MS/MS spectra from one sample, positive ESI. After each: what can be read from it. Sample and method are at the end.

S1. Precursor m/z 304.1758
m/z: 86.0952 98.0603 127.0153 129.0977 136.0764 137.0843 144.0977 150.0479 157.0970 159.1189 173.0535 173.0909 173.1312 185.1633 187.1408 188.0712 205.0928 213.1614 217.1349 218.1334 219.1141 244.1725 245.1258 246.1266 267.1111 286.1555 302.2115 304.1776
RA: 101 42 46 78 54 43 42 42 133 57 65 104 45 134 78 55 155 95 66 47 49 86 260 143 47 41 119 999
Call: [M+H]+ of C15H21N5O2; a weak lead is N=C(N)NCCCC1NC(=O)C(Cc2ccccc2)NC1=O or something close to it. Likely class: Carboxylic acids and derivatives. A better scan would help confirm this. Confidence 0.70. It comes off at 1.1 min.
Chance of each structure for C15H21N5O2 [M+H]+: 70% N=C(N)NCCCC1NC(=O)C(Cc2ccccc2)NC1=O; 30% other
Annotated peaks: 86.0952 C5H12N+; 98.0603 C5H8NO+; 136.0764 C8H10NO+; 157.0970 C7H13N2O2+; 188.0712 C11H10NO2+; 217.1349 C13H17N2O+ loss of C2H5N3O; 219.1141 C12H15N2O2+ loss of C3H7N3; 245.1258 C14H17N2O2+ loss of CH5N3; 304.1776 precursor

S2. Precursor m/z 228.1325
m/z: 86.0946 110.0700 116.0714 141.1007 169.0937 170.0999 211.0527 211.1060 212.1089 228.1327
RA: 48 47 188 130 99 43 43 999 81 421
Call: Ion C10H18N3O3+, likely [M+H]+ of C10H17N3O3; structure open. Confidence 0.85. It comes off at 1.0 min.
Chance of each structure for C10H17N3O3 [M+H]+: 34% Cordycedipeptide A, CCC(C)C1NC(=O)C(CC(N)=O)NC1=O; 12% CC(C)CC1NC(=O)C(CC(N)=O)NC1=O; 54% other
Annotated peaks: 86.0946 C5H12N+; 110.0700 C5H8N3+; 116.0714 C5H10NO2+; 141.1007 C7H13N2O+ loss of C3H5NO2; 211.1060 C10H15N2O3+ loss of NH3; 228.1327 precursor

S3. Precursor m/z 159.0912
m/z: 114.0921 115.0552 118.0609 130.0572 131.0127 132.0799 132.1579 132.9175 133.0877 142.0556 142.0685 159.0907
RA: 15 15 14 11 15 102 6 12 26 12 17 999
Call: Tentatively 1,5-Naphthalenediamine, Nc1cccc2c(N)cccc12 (C10H10N2, [M+H]+). Confidence 0.61. It comes off at 1.1 min.
Chance of each structure for C10H10N2 [M+H]+: 61% 1,5-Naphthalenediamine, Nc1cccc2c(N)cccc12; 13% naphthalene-2,7-diamine, Nc1ccc2ccc(N)cc2c1; 6% 4-(4-aminophenyl)but-3-enenitrile, N#CCC=Cc1ccc(N)cc1; 20% other
Annotated peaks: 115.0552 C9H7+ loss of CH4N2; 132.0799 C9H10N+ loss of HCN; 159.0907 precursor

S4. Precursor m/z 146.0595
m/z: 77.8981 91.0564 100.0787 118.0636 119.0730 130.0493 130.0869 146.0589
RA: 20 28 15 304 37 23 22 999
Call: Ion formula C9H8NO+; adduct and structure open. A better scan would help confirm this. Confidence 0.97. It comes off at 1.0 min.
Annotated peaks: 118.0636 C8H8N+ loss of CO; 146.0589 precursor

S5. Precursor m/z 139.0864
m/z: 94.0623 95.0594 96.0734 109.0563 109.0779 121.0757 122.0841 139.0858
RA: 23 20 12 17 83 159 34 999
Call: Ion C7H11N2O+, likely [M+H]+ of C7H10N2O; structure open. Confidence 0.89. It comes off at 1.1 min.
Chance of each structure for C7H10N2O [M+H]+: 25% 2-(3-methylpyrazin-2-yl)ethanol, Cc1nccnc1CCO; 21% 2-(6-methylpyrazin-2-yl)ethanol, Cc1cncc(CCO)n1; 5% 2-(5-methylpyrazin-2-yl)ethanol, Cc1cnc(CCO)cn1; 3% 3-(2-methyl-1H-imidazol-5-yl)prop-2-en-1-ol, Cc1ncc(C=CCO)[nH]1; 46% other
Annotated peaks: 95.0594 C5H7N2+ loss of C2H4O; 121.0757 C7H9N2+ loss of H2O; 139.0858 precursor

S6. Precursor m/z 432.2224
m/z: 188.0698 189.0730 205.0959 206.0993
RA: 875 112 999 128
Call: [M+H]+ of C21H29N5O5; a weak lead is CC(C)CC(NC(=O)C(N)CC(N)=O)C(=O)NC(Cc1c[nH]c2ccccc12)C(=O)O or something close to it. Confidence 0.52. It comes off at 1.0 min.
Chance of each structure for C21H29N5O5 [M+H]+: 23% CC(C)CC(NC(=O)C(N)CC(N)=O)C(=O)NC(Cc1c[nH]c2ccccc12)C(=O)O; 7% CCC(C)C(NC(=O)C(N)CC(N)=O)C(=O)NC(Cc1c[nH]c2ccccc12)C(=O)O; 70% other
Annotated peaks: 188.0698 C11H10NO2+; 205.0959 C11H13N2O2+

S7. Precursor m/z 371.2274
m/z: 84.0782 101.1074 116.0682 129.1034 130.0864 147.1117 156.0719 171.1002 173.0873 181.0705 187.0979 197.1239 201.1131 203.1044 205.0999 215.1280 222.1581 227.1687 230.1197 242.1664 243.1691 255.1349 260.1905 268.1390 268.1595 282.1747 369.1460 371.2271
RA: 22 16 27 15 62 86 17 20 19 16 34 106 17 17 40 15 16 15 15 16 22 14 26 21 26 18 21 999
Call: Ion formula probably C17H31N4O5+. A better scan would help confirm this. Confidence 0.73. It comes off at 1.1 min.
Annotated peaks: 101.1074 C5H13N2+; 129.1034 C6H13N2O+; 130.0864 C6H12NO2+; 147.1117 C6H15N2O2+; 171.1002 C9H15O3+; 181.0705 C7H9N4O2+; 197.1239 C5H17N4O4+; 215.1280 C11H19O4+; 222.1581 C12H20N3O+; 230.1197 C14H16NO2+; 242.1664 C15H20N3+; 243.1691 C12H23N2O3+; 255.1349 C12H19N2O4+; 371.2271 precursor

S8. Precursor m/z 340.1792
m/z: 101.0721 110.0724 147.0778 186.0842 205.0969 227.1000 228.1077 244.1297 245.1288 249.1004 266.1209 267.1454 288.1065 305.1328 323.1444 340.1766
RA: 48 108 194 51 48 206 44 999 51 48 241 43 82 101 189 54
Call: [M+H]+ of C18H21N5O2; a weak lead is Alogliptin, Cn1c(=O)cc(N2CCCC(N)C2)n(Cc2ccccc2C#N)c1=O or something close to it. A better scan would help confirm this. Confidence 0.51. It comes off at 1.1 min.
Chance of each structure for C18H21N5O2 [M+H]+: 26% Alogliptin, Cn1c(=O)cc(N2CCCC(N)C2)n(Cc2ccccc2C#N)c1=O; 74% other
Annotated peaks: 101.0721 C4H9N2O+; 205.0969 C11H13N2O2+; 245.1288 C14H17N2O2+ loss of C4H5N3; 249.1004 C16H13N2O+ loss of C2H9N3O; 340.1766 precursor

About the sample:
Organism or sample type: Staphylococcus lugdunensis
Instrument: maXis
Preparation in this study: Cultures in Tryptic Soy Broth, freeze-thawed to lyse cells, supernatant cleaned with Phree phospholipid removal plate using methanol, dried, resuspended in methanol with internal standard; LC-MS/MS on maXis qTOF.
Material: bacterial culture supernatant extract
Extract: methanol
Medium: Tryptic Soy Broth
Setting: healthy human skin isolate
Title: Staphylococcus healthy skin isolates
